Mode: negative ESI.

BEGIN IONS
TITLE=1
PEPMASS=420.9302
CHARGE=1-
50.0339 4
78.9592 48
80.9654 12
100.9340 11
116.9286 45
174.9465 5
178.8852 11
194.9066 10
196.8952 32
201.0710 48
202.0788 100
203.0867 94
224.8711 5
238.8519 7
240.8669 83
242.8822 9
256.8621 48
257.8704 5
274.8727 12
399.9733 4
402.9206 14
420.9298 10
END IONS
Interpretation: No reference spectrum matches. No confident formula. Losses from the precursor: H2O to 402.9206, C6H10O4 to 274.8727, C6H12O6 to 240.8669. Retention time: 5.7 min. Collision energy 40.

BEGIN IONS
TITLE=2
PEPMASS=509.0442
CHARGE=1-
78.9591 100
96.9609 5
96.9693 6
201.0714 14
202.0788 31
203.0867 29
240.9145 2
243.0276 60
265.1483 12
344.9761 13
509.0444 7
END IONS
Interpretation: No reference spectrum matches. Ranked ion formulas (unconfirmed): C16H18N2O15P- (83% of fragment height). Top candidate: [M-H]- of C16H19N2O15P. Under C16H18N2O15P-: fragment formulas: 344.9761 C10H6N2O10P-, 243.0276 C6H12O8P-, 96.9693 H2O4P-, 78.9591 O3P-. Retention time: 5.7 min. Collision energy 40.

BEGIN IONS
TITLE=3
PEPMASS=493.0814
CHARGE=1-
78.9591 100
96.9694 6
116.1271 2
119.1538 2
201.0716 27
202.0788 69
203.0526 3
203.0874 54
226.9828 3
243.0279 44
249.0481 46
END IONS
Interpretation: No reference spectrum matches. Ranked ion formulas (unconfirmed): C14H27N2O11P2S- (94% of fragment height). Retention time: 5.7 min. Collision energy 40.

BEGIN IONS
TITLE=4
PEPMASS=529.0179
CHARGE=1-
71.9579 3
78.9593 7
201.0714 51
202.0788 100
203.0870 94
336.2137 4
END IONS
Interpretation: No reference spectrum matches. Ranked ion formulas (unconfirmed): C23H14O13P- (89% of fragment height). Top candidate: [M-H]- of C23H15O13P. Retention time: 5.7 min. Collision energy 40.

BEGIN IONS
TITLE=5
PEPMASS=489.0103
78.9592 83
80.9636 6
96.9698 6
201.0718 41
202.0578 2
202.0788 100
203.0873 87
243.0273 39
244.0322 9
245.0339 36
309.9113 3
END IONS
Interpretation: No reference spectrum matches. Ranked ion formulas (unconfirmed): C16H15N2O12P2- (90% of fragment height). The spectrum may be mixed. Retention time: 5.7 min. Collision energy 40.

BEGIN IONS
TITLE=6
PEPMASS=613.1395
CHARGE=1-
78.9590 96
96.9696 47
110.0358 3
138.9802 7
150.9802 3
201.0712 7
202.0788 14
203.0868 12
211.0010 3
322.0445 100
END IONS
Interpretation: Likely CMP-N-acetyl-beta-neuraminate, CC(=O)NC1C(O)CC(OP(=O)(O)OCC2OC(n3ccc(N)nc3=O)C(O)C2O)(C(=O)O)OC1C(O)C(O)CO (C20H31N4O16P, [M-H]-). Class: Pyrimidine nucleotides. Retention time: 5.7 min. Collision energy 40.
Chance of each structure for C20H31N4O16P [M-H]-: CMP-N-acetyl-beta-neuraminate, CC(=O)NC1C(O)CC(OP(=O)(O)OCC2OC(n3ccc(N)nc3=O)C(O)C2O)(C(=O)O)OC1C(O)C(O)CO (76%); not listed (24%)
Fragment ions: m/z 78.9590 O3P- metaphosphate; m/z 96.9696 H2O4P- dihydrogen phosphate; m/z 138.9802 C2H4O5P-; m/z 322.0445 C9H13N3O8P-

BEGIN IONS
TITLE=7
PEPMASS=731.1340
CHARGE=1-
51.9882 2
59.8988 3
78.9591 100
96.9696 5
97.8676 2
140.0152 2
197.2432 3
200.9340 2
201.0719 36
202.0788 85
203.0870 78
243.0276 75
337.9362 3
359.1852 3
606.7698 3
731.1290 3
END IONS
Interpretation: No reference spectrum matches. Ranked ion formulas (unconfirmed): C28H32N2O19P- (81% of fragment height). Retention time: 5.7 min. Collision energy 40.

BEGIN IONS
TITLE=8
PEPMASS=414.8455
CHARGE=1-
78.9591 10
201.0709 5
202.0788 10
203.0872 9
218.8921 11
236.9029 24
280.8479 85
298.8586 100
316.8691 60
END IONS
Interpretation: Reads as inorganic or metal-containing ion. Retention time: 5.7 min. Collision energy 40.

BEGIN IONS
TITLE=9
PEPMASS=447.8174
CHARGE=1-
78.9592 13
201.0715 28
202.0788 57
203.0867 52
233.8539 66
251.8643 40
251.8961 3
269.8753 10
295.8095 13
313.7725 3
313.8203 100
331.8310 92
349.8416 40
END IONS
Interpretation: Reads as inorganic or metal-containing ion. Retention time: 5.7 min. Collision energy 40.

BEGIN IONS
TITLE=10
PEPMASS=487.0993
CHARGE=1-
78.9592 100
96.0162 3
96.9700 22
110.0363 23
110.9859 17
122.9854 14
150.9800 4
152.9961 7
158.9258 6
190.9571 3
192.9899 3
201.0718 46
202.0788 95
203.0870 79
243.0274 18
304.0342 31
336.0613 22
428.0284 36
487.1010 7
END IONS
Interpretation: [M-H]- of C14H26N4O11P2; best candidate, uncertain: Citicoline, C[N+](C)(C)CCOP(=O)(O)OP(=O)([O-])OCC1OC(n2ccc(N)nc2=O)C(O)C1O. Class: Pyrimidine nucleotides. Retention time: 5.7 min. Collision energy 40.
Chance of each structure for C14H26N4O11P2 [M-H]-: Citicoline, C[N+](C)(C)CCOP(=O)(O)OP(=O)([O-])OCC1OC(n2ccc(N)nc2=O)C(O)C1O (53%); not listed (47%)
Fragment ions: m/z 78.9592 O3P-; m/z 96.9700 H2O4P-; m/z 110.0363 C4H4N3O-; m/z 122.9854 C2H4O4P-; m/z 152.9961 C3H6O5P-; m/z 243.0274 C6H12O8P-; m/z 304.0342 C9H11N3O7P-; m/z 487.1010 C14H25N4O11P2- precursor

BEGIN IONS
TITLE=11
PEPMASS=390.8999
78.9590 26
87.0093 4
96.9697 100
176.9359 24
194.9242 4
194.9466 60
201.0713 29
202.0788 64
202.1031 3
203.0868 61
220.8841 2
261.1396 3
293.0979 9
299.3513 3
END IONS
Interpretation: Reads as salt cluster ion (C4H11O12P2K2-). Retention time: 5.7 min. Collision energy 40.

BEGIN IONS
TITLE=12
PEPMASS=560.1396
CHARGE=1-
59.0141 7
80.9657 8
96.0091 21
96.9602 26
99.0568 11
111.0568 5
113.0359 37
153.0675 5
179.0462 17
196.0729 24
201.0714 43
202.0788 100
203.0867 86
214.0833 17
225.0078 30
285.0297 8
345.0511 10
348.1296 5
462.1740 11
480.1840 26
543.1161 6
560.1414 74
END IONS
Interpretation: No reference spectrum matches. Ranked ion formulas (unconfirmed): C18H30N3O15S- (88% of fragment height). Under C18H30N3O15S-: peaks explained: 480.1840 C18H30N3O12-, 462.1740 C18H28N3O11-, 348.1296 C14H22NO9-, 225.0078 C6H9O7S-, 214.0833 C8H12N3O4-, 196.0729 C8H10N3O3-, 179.0462 C8H7N2O3-, 153.0675 C7H9N2O2-, 113.0359 C4H5N2O2-, 111.0568 C5H7N2O-, 99.0568 C4H7N2O-, 96.9602 HO4S-, 96.0091 C4H2NO2-, 80.9657 HO3S-, 59.0141 C2H3O2-. Losses from the precursor: SO3 to 480.1840. Retention time: 5.7 min. Collision energy 40.

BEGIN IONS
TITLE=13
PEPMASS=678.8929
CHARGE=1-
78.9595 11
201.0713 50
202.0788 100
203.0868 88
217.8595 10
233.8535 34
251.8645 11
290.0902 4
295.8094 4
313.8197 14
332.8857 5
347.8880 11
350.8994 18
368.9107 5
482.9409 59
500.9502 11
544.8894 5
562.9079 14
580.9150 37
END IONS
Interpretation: Reads as inorganic or metal-containing ion. Retention time: 5.7 min. Collision energy 40.

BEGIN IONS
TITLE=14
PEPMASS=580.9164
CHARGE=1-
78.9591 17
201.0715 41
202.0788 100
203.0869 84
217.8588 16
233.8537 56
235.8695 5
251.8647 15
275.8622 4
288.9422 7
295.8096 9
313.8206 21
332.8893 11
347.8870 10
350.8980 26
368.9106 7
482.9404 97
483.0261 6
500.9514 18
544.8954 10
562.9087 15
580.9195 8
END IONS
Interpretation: Reads as inorganic or metal-containing ion. Retention time: 5.8 min. Collision energy 40.

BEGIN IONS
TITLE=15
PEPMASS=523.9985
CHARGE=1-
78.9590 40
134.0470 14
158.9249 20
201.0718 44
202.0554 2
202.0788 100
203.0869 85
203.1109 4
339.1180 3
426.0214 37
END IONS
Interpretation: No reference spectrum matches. No confident formula. Losses from the precursor: H3PO4 to 426.0214. Small ions: 134.0470 C5H4N5-. Retention time: 5.8 min. Collision energy 40.

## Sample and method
Acquired on: Thermo Orbitrap Exploris 120
Run details: run type: pooled QC; material: Colon; chromatography: HILIC; Premier ZHILIC column (2.1 × 100 mm, 1.7 μm)
Data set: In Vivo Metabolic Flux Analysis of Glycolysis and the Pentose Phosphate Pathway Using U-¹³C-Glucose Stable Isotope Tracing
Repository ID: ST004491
